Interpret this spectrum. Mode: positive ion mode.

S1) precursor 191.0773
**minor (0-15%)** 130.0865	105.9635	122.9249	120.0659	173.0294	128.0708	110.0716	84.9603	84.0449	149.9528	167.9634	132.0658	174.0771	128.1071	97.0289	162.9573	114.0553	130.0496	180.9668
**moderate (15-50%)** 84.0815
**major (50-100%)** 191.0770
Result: Low-mass fragments fit 132.0658 C5H10NO3+, 130.0865 C6H12NO2+, 128.0708 C6H10NO2+, 120.0659 C4H10NO3+. No confident formula. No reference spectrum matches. RT 20 s.

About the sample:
Species: Mus musculus
Acquired on: Q Exactive
Time: day 75
Extract: methanol-water (4:1)
Treatment: iron-deficient diet
Material: feces
Method: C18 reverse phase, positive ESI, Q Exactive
Health: healthy
Project: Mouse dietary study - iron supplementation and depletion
Tags: Dietary study, iron, metals
